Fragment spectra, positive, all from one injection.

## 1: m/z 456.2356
271.2269 / 100% "C16H31O3+"; 272.2338 / 34%; 154.0757 / 12%; 287.9997 / 9%;
155.0107 / 9% "C3H8O5P+"; 155.0677 / 9%; 233.1312 / 8%; 234.8644 / 8%;
250.9160 / 8%; 84.0859 / 8%; 263.0794 / 8%; 137.1298 / 8%;
195.1012 / 7% "C11H15O3+"; 233.2173 / 7%; 278.1154 / 7% "C11H21NO5P+"; 176.0696 / 7% "C10H10NO2+";
289.2385 / 7% "C16H33O4+"; 270.1760 / 7%; 212.1131 / 6% "C7H18NO6+"; 161.9658 / 6%;
238.2228 / 6%; 244.9724 / 6%; 307.1294 / 6% "C13H24O6P+"; 411.0398 / 6%;
153.0619 / 6%; 194.1314 / 6%; 332.1166 / 6%; 116.0361 / 6%;
117.0702 / 6% "C9H9+"; 150.0185 / 6% "C7H4NO3+"; 266.0791 / 6% "C9H17NO6P+"; 360.0110 / 6%;
111.0441 / 5% "C6H7O2+"; 209.1268 / 5%; 239.0605 / 5%; 241.0809 / 5%
Call: Best ion formula, uncertain: C19H39NO9P+. Retention 213 s.

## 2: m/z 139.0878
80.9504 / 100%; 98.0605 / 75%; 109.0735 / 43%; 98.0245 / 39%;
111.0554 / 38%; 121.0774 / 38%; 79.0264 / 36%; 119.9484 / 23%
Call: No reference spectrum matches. No confident formula. Losses from the precursor: H2O to 121.0774, C2H4 to 111.0554. Small ions: 111.0554 C5H7N2O+, 98.0605 C5H8NO+. Retention 574 s.

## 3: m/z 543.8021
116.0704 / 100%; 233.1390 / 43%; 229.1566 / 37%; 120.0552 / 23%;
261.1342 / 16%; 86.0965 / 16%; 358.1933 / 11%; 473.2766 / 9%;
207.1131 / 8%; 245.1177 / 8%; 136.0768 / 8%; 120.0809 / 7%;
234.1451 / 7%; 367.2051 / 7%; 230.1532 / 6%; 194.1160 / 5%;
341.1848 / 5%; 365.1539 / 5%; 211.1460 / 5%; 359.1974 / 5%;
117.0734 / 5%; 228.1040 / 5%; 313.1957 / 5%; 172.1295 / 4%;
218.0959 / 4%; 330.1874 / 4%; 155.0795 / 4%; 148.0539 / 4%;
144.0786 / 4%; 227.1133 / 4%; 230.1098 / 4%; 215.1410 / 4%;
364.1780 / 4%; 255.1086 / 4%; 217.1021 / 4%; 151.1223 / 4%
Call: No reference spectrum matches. No confident formula. Small ions: 120.0809 C8H10N+, 116.0704 C5H10NO2+, 86.0965 C5H12N+. Retention 180 s.

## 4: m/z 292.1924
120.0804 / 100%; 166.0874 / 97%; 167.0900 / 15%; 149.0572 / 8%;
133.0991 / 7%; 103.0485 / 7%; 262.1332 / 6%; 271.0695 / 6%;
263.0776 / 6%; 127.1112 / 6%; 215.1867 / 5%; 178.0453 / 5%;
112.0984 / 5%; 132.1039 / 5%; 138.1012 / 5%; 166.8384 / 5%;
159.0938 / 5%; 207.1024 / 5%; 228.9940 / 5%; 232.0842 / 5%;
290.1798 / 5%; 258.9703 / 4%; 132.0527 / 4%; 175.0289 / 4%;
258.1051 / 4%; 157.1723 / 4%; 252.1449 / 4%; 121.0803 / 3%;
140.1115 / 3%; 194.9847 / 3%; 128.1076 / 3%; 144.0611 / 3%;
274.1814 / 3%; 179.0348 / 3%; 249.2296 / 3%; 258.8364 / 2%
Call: Ion formula C17H26NO3+; adduct and structure open. A better scan would help confirm this. Retention 225 s.

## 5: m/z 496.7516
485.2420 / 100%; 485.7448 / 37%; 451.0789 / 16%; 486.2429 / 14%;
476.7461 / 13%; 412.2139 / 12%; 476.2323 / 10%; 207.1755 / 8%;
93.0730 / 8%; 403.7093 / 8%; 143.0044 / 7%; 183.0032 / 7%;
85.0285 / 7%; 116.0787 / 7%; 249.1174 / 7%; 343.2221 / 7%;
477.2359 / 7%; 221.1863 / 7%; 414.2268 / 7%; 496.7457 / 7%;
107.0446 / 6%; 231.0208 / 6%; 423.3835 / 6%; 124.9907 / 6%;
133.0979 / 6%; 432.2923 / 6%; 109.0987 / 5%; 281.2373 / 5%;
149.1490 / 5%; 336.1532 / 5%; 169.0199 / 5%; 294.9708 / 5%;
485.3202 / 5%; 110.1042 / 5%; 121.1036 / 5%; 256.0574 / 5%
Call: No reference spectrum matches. No confident formula. Losses from the precursor: HF to 476.7461. Small ions: 85.0285 C4H5O2+. Retention 216 s.

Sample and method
Organism listed for the study: Homo sapiens
Mass spectrometer: maXis
Setting: anaerobic
Strain: Bacteroides dorei 5 1 36/D4
Medium: tryptic soy broth
Method: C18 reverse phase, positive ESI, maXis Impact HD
Extract: SPE, 100% methanol elution
Material: culture supernatant
Project: HMP cultures full set
Accession: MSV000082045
